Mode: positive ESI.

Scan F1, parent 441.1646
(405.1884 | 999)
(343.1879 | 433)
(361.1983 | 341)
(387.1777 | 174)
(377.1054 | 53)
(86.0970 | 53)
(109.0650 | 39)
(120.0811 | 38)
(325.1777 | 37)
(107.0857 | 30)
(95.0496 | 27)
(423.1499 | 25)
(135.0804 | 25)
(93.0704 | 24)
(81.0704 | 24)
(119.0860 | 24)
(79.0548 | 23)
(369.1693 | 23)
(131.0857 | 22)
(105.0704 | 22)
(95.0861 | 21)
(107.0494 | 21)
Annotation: Likely formula C20H31ClO7 ([M+Na]+, ion C20H31ClNaO7+). RT = 6.0 min.
Annotated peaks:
- 343.1879 = C19H28NaO4+ (CH3ClO3 lost)
- 361.1983 = C19H30NaO5+ (CHClO2 lost)
- 405.1884 = C20H30NaO7+ (HCl lost)

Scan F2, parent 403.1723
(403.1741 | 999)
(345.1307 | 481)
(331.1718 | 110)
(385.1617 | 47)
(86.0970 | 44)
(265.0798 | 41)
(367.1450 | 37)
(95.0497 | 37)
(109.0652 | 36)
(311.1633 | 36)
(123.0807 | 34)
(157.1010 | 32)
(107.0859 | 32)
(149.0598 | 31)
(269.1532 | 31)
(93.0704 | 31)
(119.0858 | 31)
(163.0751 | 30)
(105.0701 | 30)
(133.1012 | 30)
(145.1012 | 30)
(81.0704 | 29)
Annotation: Likely formula C20H28O7 ([M+Na]+, ion C20H28NaO7+). RT = 6.0 min.
Annotated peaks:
- 81.0704 = C6H9+
- 93.0704 = C7H9+
- 95.0497 = C6H7O+
- 105.0701 = C8H9+
- 107.0859 = C8H11+
- 109.0652 = C7H9O+
- 119.0858 = C9H11+
- 123.0807 = C8H11O+
- 133.1012 = C10H13+
- 145.1012 = C11H13+
- 149.0598 = C9H9O2+
- 157.1010 = C12H13+
- 163.0751 = C10H11O2+
- 269.1532 = C18H21O2+ (C2H7NaO5 lost)
- 345.1307 = C17H22NaO6+ (C3H6O lost)
- 385.1617 = C20H26NaO6+ (H2O lost)
- 403.1741 = precursor

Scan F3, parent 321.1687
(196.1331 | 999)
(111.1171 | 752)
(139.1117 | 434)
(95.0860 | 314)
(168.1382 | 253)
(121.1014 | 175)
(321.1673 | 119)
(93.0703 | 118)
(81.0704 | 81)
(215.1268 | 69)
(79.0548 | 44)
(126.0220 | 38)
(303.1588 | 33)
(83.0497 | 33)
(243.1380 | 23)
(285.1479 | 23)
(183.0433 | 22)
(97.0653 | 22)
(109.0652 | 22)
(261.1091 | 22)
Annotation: Best ion formula, uncertain: C18H25O5+. RT = 6.0 min.
Annotated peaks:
- 79.0548 = C6H7+
- 81.0704 = C6H9+
- 93.0703 = C7H9+
- 95.0860 = C7H11+
- 111.1171 = C8H15+
- 121.1014 = C9H13+
- 139.1117 = C9H15O+ (C9H10O4 lost)
- 321.1673 = precursor

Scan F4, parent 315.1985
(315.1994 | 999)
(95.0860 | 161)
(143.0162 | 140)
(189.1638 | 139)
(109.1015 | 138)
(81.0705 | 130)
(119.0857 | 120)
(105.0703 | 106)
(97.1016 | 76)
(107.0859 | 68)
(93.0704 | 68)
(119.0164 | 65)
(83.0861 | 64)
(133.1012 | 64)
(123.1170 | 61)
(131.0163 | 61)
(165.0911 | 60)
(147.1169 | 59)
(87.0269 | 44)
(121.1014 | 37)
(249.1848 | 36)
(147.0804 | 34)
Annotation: Ranked ion formulas (unconfirmed): C17H31O3S+ (score 0.54, explains 100%). Under C17H31O3S+: fragments: 249.1848 C16H25O2+, 189.1638 C14H21+, 165.0911 C10H13O2+, 147.1169 C11H15+, 147.0804 C10H11O+, 143.0162 C6H7O2S+, 133.1012 C10H13+, 131.0163 C5H7O2S+, 123.1170 C9H15+, 121.1014 C9H13+, 119.0857 C9H11+, 119.0164 C4H7O2S+, 109.1015 C8H13+, 107.0859 C8H11+, 105.0703 C8H9+, 97.1016 C7H13+, 95.0860 C7H11+, 93.0704 C7H9+, 87.0269 C4H7S+, 83.0861 C6H11+, 81.0705 C6H9+. RT = 6.0 min

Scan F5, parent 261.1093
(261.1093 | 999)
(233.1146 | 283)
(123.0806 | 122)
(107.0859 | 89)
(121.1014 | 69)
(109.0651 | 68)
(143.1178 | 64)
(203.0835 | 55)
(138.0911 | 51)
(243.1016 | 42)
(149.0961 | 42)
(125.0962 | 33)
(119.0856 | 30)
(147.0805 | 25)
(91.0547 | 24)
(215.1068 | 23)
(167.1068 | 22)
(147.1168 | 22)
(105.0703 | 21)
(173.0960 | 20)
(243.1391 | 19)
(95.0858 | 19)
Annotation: Likely formula C13H18O4 ([M+Na]+, ion C13H18NaO4+). Another ion of the same compound would help confirm this. RT = 6.0 min.
Annotated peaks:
- 91.0547 = C7H7+ (C6H11NaO4 lost)
- 95.0858 = C7H11+ (C6H7NaO4 lost)
- 105.0703 = C8H9+ (C5H9NaO4 lost)
- 107.0859 = C8H11+ (C5H7NaO4 lost)
- 109.0651 = C7H9O+ (C6H9NaO3 lost)
- 119.0856 = C9H11+ (C4H7NaO4 lost)
- 121.1014 = C9H13+ (C4H5NaO4 lost)
- 123.0806 = C8H11O+ (C5H7NaO3 lost)
- 125.0962 = C8H13O+ (C5H5NaO3 lost)
- 147.0805 = C10H11O+ (C3H7NaO3 lost)
- 147.1168 = C11H15+ (C2H3NaO4 lost)
- 149.0961 = C10H13O+ (C3H5NaO3 lost)
- 167.1068 = C10H15O2+ (C3H3NaO2 lost)
- 173.0960 = C12H13O+ (CH5NaO3 lost)
- 233.1146 = C12H18NaO3+ (CO lost)
- 261.1093 = precursor

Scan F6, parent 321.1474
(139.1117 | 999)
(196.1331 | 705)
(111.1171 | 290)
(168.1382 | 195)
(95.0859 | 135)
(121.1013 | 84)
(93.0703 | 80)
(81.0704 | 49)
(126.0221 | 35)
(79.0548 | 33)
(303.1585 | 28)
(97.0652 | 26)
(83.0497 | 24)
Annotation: Best ion formula, uncertain: C13H25N2O5S+. Likely class: Carboxylic acids and derivatives. RT = 6.0 min.
Possible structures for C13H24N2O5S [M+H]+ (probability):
- CCCCCCC=CC(=O)NCC(=O)NCCS(=O)(=O)O (in silico): 0.14
- other: 0.86
Annotated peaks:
- 81.0704 = C6H9+
- 93.0703 = C7H9+
- 95.0859 = C7H11+
- 111.1171 = C8H15+
- 121.1013 = C9H13+
- 139.1117 = C9H15O+ (C4H10N2O4S lost)
- 168.1382 = C10H18NO+ (C3H7NO4S lost)
- 196.1331 = C11H18NO2+ (C2H7NO3S lost)

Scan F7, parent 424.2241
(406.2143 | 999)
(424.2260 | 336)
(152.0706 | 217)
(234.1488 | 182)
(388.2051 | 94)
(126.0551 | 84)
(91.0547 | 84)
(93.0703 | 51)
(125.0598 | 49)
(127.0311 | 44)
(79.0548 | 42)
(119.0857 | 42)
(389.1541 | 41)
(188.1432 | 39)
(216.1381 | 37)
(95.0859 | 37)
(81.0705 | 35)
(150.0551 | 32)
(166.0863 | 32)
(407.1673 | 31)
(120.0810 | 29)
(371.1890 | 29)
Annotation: Likely formula C23H34ClNO4 ([M+H]+, ion C23H35ClNO4+). RT = 6.2 min.
Annotated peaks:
- 79.0548 = C6H7+
- 91.0547 = C7H7+
- 93.0703 = C7H9+
- 119.0857 = C9H11+
- 125.0598 = C7H9O2+
- 126.0551 = C6H8NO2+
- 127.0311 = C7H8Cl+
- 152.0706 = C8H10NO2+
- 234.1488 = C14H20NO2+ (C9H15ClO2 lost)
- 388.2051 = C23H31ClNO2+ (2 H2O lost)
- 406.2143 = C23H33ClNO3+ (H2O lost)
- 424.2260 = precursor

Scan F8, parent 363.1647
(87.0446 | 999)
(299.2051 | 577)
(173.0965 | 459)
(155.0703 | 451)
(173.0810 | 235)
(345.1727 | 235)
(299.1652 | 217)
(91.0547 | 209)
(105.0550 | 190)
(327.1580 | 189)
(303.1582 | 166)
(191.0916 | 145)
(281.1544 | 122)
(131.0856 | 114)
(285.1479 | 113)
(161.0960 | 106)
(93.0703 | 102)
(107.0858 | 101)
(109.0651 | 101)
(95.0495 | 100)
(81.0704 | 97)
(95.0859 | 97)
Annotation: Tentatively CC(O)CC(=O)OC(C)CC(=O)OC(C)CC(=O)OC(C)CC(=O)O (C16H26O9, [M+H]+). Likely class: Carboxylic acids and derivatives. RT = 6.2 min.
Possible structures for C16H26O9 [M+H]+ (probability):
- CC(O)CC(=O)OC(C)CC(=O)OC(C)CC(=O)OC(C)CC(=O)O: 0.69
- other: 0.31
Annotated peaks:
- 81.0704 = C6H9+
- 87.0446 = C4H7O2+
- 91.0547 = C7H7+
- 93.0703 = C7H9+
- 95.0495 = C6H7O+
- 95.0859 = C7H11+
- 105.0550 = C4H9O3+
- 107.0858 = C8H11+
- 109.0651 = C7H9O+
- 131.0856 = C10H11+
- 155.0703 = C8H11O3+
- 161.0960 = C11H13O+
- 173.0810 = C8H13O4+ (C8H14O5 lost)
- 173.0965 = C12H13O+ (C4H14O8 lost)
- 191.0916 = C8H15O5+ (C8H12O4 lost)

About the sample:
Source given for the study: environmental samples
Instrument: Q Exactive
Sample metadata: method: DDA acquisition, positive mode; material: seawater dissolved organic matter
Dataset: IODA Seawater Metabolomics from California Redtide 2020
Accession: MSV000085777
